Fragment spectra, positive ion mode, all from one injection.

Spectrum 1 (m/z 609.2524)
131.080: 18 / 166.094: 18 / 227.145: 65 / 228.141: 33 / 337.104: 17 / 367.215: 16 / 369.167: 22 <C20H26NaO5+> / 429.186: 56 <C22H30NaO7+> / 489.208: 103 / 549.232: 144 / 550.233: 61 / 607.305: 29 / 607.339: 36 / 609.252: 999 <precursor>
Best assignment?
Best ion formula, uncertain: C28H42NaO13+. A better scan would help confirm this. (p = 0.79). It comes off at 3.7 min.

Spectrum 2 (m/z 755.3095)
253.155: 18 / 313.182: 22 <C13H29O8+> / 455.204: 13 / 515.228: 19 / 575.248: 28 / 576.250: 19 / 635.271: 74 / 636.272: 37 / 695.287: 171 / 696.294: 68 / 697.290: 24 / 752.491: 11 / 753.494: 150 / 755.308: 999 <precursor>
Annotation?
Best ion formula, uncertain: C34H52NaO17+. (p = 0.66). It comes off at 3.9 min.

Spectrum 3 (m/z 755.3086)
253.161: 27 <C11H25O6+> / 313.182: 21 <C13H29O8+> / 395.181: 19 / 455.200: 18 <C24H32NaO7+> / 515.221: 12 <C26H36NaO9+> / 575.243: 37 <C28H40NaO11+> / 635.270: 62 / 636.262: 18 / 637.275: 14 / 695.286: 147 <C32H48NaO15+ (C2H4O2 lost)> / 696.292: 61 / 697.298: 16 / 753.497: 219 / 755.309: 999 <precursor>
Which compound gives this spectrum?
Best ion formula, uncertain: C34H52NaO17+. (p = 0.66). It comes off at 3.8 min.

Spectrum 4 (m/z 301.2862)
109.101: 11 / 117.066: 12 / 147.063: 14 / 149.058: 14 / 213.080: 14 / 240.233: 999 <C15H30NO+ (C2H7NO lost)> / 241.237: 179 / 249.064: 11 / 250.082: 12 / 266.188: 14 / 277.065: 12 / 296.097: 14 / 299.326: 11 / 301.286: 368 <precursor>
Which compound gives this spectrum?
Likely lauramidopropyl dimethylamine oxide, CCCCCCCCCCCC(=O)NCCC[N+](C)(C)[O-] or a close isomer (C17H36N2O2, [M+H]+). (p = 0.75). It comes off at 3.8 min.
Chance of each structure for C17H36N2O2 [M+H]+: lauramidopropyl dimethylamine oxide, CCCCCCCCCCCC(=O)NCCC[N+](C)(C)[O-]: 75%; not listed: 25%

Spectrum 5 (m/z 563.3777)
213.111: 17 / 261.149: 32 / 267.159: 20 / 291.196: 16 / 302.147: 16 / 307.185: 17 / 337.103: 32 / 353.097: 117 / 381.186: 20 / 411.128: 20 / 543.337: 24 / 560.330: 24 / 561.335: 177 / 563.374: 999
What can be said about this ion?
Best ion formula, uncertain: C27H56NaO10+. This ion alone may not settle the call. It comes off at 3.8 min.

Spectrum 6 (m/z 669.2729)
227.144: 27 <C16H19O+> / 287.166: 17 / 337.104: 167 / 337.199: 23 / 338.111: 39 / 353.102: 139 / 354.106: 31 / 489.209: 29 <C24H34NaO9+> / 549.233: 63 / 550.232: 15 / 609.256: 136 <C30H41O13+ (H5NaO2 lost)> / 610.253: 34 / 667.360: 23 / 669.272: 999 <precursor>
Annotation?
Best ion formula, uncertain: C30H46NaO15+. (p = 0.69). It comes off at 3.8 min.

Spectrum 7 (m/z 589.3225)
157.091: 146 / 189.109: 179 <C9H17O4+> / 213.109: 318 <C11H17O4+> / 227.128: 749 <C12H19O4+> / 228.130: 200 / 383.209: 467 / 397.228: 171 / 401.218: 999 <C20H33O8+> / 402.217: 144 / 415.232: 546 <C21H35O8+> / 553.302: 631 <C29H45O10+ (2 H2O lost)> / 554.303: 223 / 571.310: 707 <C29H47O11+ (H2O lost)> / 572.315: 141
Identity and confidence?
Best ion formula, uncertain: C29H49O12+. It comes off at 3.9 min.

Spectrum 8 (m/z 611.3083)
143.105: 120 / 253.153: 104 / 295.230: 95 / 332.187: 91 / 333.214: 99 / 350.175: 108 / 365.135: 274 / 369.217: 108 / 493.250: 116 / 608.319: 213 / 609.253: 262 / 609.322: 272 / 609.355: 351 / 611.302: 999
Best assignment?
Composition C29H48NaO12+; not identified further. This ion alone may not settle the call. It comes off at 3.9 min.

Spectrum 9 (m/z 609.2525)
133.086: 33 <C6H13O3+> / 227.142: 34 / 261.108: 41 / 289.101: 39 / 337.104: 38 / 370.176: 37 / 429.185: 44 <C22H30NaO7+> / 489.212: 65 / 549.231: 177 / 550.234: 97 / 607.313: 101 / 607.353: 82 / 607.395: 61 / 609.251: 999 <precursor>
What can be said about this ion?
Best ion formula, uncertain: C28H42NaO13+. A better scan would help confirm this. (p = 0.79). It comes off at 3.8 min.
Chance of each structure for C28H42O13 [M+Na]+: Taxumairol O, CC(=O)OC1CC2(O)C(O)C3C(O)(CO)C(O)CC(OC(C)=O)C3(C)C(OC(C)=O)C(OC(C)=O)C(=C1C)C2(C)C: 10%; not listed: 90%

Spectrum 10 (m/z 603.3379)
171.102: 113 <C9H15O3+> / 189.110: 85 <C9H17O4+> / 227.127: 473 <C12H19O4+> / 228.129: 62 / 365.137: 105 / 379.211: 62 <C21H31O6+> / 397.223: 568 <C21H33O7+> / 398.226: 137 / 415.233: 999 <C21H35O8+> / 416.239: 246 / 567.317: 362 <C30H47O10+ (2 H2O lost)> / 568.320: 151 / 585.327: 420 <C30H49O11+ (H2O lost)> / 586.326: 169
Which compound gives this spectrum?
Best ion formula, uncertain: C30H51O12+. It comes off at 4.0 min.

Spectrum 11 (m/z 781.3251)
131.080: 44 / 279.174: 33 <C20H23O+> / 304.289: 48 / 339.194: 51 / 438.754: 33 / 469.205: 30 / 601.266: 30 / 661.289: 77 <C34H45O13+> / 721.302: 151 <C34H50NaO15+ (C2H4O2 lost)> / 722.309: 111 / 778.457: 43 / 779.418: 69 / 779.474: 33 / 781.325: 999 <precursor>
What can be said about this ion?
Best ion formula, uncertain: C36H54NaO17+. (p = 0.83). It comes off at 4.0 min.

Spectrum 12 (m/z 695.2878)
169.099: 29 / 253.161: 51 <C11H25O6+> / 313.181: 26 <C20H25O3+> / 351.217: 25 <C20H31O5+> / 369.244: 23 / 383.149: 26 / 515.225: 39 <C26H36NaO9+> / 575.247: 88 / 576.243: 26 / 635.263: 192 <C30H44NaO13+ (C2H4O2 lost)> / 636.273: 51 / 637.286: 21 / 693.333: 28 / 695.290: 999 <precursor>
Annotation?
Best ion formula, uncertain: C32H48NaO15+. A better scan would help confirm this. (p = 0.81). It comes off at 3.8 min.

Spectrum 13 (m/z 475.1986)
89.056: 145 / 117.089: 294 <C6H13O2+> / 149.021: 116 <C8H5O3+> / 149.058: 999 <C9H9O2+> / 163.073: 374 <C10H11O2+> / 164.076: 69 / 193.085: 437 <C11H13O3+> / 194.088: 88 / 237.083: 64 / 265.153: 56 / 341.104: 111 / 415.191: 70 / 473.267: 90 / 473.333: 65
What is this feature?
Likely formula C25H30O9 ([M+H]+, ion C25H31O9+). A better scan would help confirm this. (p = 0.73). It comes off at 4.0 min.

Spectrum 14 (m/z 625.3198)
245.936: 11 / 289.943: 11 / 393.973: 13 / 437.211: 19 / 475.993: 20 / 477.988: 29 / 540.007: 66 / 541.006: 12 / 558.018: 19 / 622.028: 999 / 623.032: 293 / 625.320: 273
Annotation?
Best ion formula, uncertain: C30H50NaO12+. This ion alone may not settle the call. Some main peaks are unassigned, so the spectrum may be mixed. It comes off at 4.0 min.

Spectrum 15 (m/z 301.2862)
79.051: 27 / 156.009: 20 / 171.064: 21 / 189.063: 21 / 201.137: 20 / 240.233: 999 <C15H30NO+ (C2H7NO lost)> / 241.237: 259 / 247.210: 20 / 259.127: 26 / 275.110: 20 / 283.150: 21 / 284.282: 21 / 285.217: 22 / 301.287: 318 <precursor>
Best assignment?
[M+H]+ of C17H36N2O2; a weak lead is lauramidopropyl dimethylamine oxide, CCCCCCCCCCCC(=O)NCCC[N+](C)(C)[O-] or something close to it. (p = 0.61). It comes off at 3.8 min.
Chance of each structure for C17H36N2O2 [M+H]+: lauramidopropyl dimethylamine oxide, CCCCCCCCCCCC(=O)NCCC[N+](C)(C)[O-]: 61%; not listed: 39%

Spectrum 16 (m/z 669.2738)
169.099: 19 / 227.144: 30 <C16H19O+> / 287.167: 19 / 337.106: 260 / 338.109: 34 / 353.101: 203 / 354.106: 39 / 489.211: 26 <C24H34NaO9+> / 549.230: 84 / 550.232: 21 / 609.253: 185 / 610.253: 91 / 667.324: 21 / 669.273: 999 <precursor>
Annotation?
Best ion formula, uncertain: C30H46NaO15+. (p = 0.69). It comes off at 3.7 min.

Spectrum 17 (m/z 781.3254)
279.173: 46 / 339.194: 25 / 347.197: 15 / 493.745: 14 / 601.261: 15 <C30H42NaO11+> / 661.285: 76 / 662.289: 39 / 721.309: 152 / 722.304: 69 / 723.313: 17 / 777.376: 12 / 778.435: 24 / 779.449: 15 / 781.327: 999 <precursor>
Annotation?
Likely formula C36H54O17 ([M+Na]+, ion C36H54NaO17+). (p = 0.81). It comes off at 3.9 min.

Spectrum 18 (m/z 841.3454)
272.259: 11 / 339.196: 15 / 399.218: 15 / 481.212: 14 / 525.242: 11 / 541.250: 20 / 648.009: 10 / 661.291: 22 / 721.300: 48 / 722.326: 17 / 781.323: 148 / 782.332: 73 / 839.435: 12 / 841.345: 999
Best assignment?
Neutral losses: C2H4O2 to 781.323. It comes off at 3.9 min.

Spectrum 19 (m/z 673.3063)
83.043: 152 / 170.109: 142 / 183.120: 134 / 253.159: 889 <C18H21O+> / 254.163: 136 / 313.176: 530 <C20H25O3+> / 314.181: 193 / 373.195: 347 <C22H29O5+> / 610.260: 201 / 613.286: 263 <C30H45O13+ (C2H4O2 lost)> / 669.272: 174 / 670.272: 999 / 671.276: 291 / 671.345: 174
Which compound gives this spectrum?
Best ion formula, uncertain: C32H49O15+. This ion alone may not settle the call. (p = 0.74). It comes off at 3.9 min.

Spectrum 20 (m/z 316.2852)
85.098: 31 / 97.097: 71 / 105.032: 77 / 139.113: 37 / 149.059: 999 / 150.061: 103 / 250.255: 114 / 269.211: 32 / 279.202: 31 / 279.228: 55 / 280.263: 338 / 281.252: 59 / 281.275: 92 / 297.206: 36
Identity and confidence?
Best ion formula, uncertain: C18H38NO3+. It comes off at 3.9 min.

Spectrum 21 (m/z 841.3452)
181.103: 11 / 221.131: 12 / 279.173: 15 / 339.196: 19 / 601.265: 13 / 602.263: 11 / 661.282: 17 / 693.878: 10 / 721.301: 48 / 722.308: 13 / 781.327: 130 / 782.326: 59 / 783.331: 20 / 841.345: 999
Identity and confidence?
Neutral losses: C2H4O2 to 781.327, C6H12O6 to 661.282. It comes off at 4.0 min.

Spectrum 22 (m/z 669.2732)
169.102: 15 <C13H13+> / 227.143: 24 <C16H19O+> / 287.166: 18 / 337.106: 239 / 338.110: 43 / 353.100: 221 / 354.105: 34 / 429.191: 16 <C17H33O12+> / 489.210: 22 <C24H34NaO9+> / 549.229: 59 / 550.232: 33 / 609.253: 153 / 610.258: 53 / 669.273: 999 <precursor>
What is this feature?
Best ion formula, uncertain: C30H46NaO15+. (p = 0.69). It comes off at 3.7 min.

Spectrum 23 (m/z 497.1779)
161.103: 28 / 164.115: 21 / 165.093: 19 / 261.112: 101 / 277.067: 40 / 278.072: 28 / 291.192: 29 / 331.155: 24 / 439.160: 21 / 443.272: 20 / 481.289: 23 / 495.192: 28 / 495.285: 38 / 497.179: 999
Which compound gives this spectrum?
Composition C25H30NaO9+; not identified further. A better scan would help confirm this. It comes off at 3.9 min.

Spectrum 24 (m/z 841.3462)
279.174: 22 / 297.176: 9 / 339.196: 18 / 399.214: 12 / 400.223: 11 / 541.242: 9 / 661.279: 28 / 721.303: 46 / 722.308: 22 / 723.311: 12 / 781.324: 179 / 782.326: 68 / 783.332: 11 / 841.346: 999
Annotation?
Neutral losses: C2H4O2 to 781.324, C6H12O6 to 661.279. It comes off at 3.9 min.

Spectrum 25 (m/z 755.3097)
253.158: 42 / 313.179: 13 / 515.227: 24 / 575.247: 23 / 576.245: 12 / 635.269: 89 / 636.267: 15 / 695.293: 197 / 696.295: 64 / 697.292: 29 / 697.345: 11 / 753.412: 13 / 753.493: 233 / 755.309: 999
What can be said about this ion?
Best ion formula, uncertain: C34H52NaO17+. (p = 0.66). It comes off at 3.9 min.

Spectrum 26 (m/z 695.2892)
253.156: 82 / 313.165: 25 <C16H25O6+> / 337.227: 26 / 351.217: 24 <C20H31O5+> / 453.198: 51 <C19H33O12+> / 515.226: 32 / 531.770: 24 / 575.249: 104 / 576.249: 42 / 635.271: 165 / 636.270: 107 / 693.404: 56 / 693.453: 26 / 695.288: 999 <precursor>
Annotation?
Best ion formula, uncertain: C32H48NaO15+. (p = 0.57). It comes off at 3.9 min.

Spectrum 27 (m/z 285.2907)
84.078: 26 / 109.097: 27 / 139.110: 32 / 171.082: 30 / 183.174: 35 / 198.071: 27 / 205.196: 37 / 225.045: 27 / 240.231: 999 <C15H30NO+ (C2H7N lost)> / 241.236: 99 / 249.186: 26 / 263.070: 27 / 267.198: 42 / 285.291: 974 <precursor>
What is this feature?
Best ion formula, uncertain: C17H37N2O+. (p = 0.57). It comes off at 3.8 min.
Chance of each structure for C17H36N2O [M+H]+: N-[3-(Dimethylamino)propyl]dodecanamide, CCCCCCCCCCCC(=O)NCCCN(C)C: 10%; N-[2-(dimethylamino)ethyl]tridecanamide, CCCCCCCCCCCCC(=O)NCCN(C)C: 7%; not listed: 83%

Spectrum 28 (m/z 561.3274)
227.126: 463 <C12H19O4+> / 261.111: 349 <C15H17O4+> / 316.284: 334 / 351.208: 246 / 355.212: 338 <C19H31O6+> / 373.219: 562 <C19H33O7+> / 387.243: 463 / 397.225: 290 / 401.217: 426 <C20H33O8+> / 415.234: 334 <C21H35O8+> / 525.308: 555 <C28H45O9+ (2 H2O lost)> / 543.314: 999 <C28H47O10+ (H2O lost)> / 559.292: 426 / 559.322: 625
Identity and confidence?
Best ion formula, uncertain: C28H49O11+. It comes off at 3.8 min.

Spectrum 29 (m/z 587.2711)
95.050: 153 <C6H7O+> / 169.103: 208 / 185.130: 158 <C14H17+> / 227.142: 999 <C16H19O+> / 261.111: 441 <C15H17O4+> / 287.166: 273 / 347.186: 218 <C20H27O5+> / 353.099: 486 / 407.208: 112 <C22H31O7+> / 524.218: 208 / 527.243: 200 <C26H39O11+ (C2H4O2 lost)> / 584.236: 620 / 585.249: 409 / 585.334: 258
Identity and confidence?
Likely formula C28H42O13 ([M+H]+, ion C28H43O13+). This ion alone may not settle the call. (p = 0.81). It comes off at 3.7 min.

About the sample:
Sample origin: Homo sapiens
Mass spectrometer: maXis
Material: skin
Clinical group: healthy
Data set: DrugMetabolism
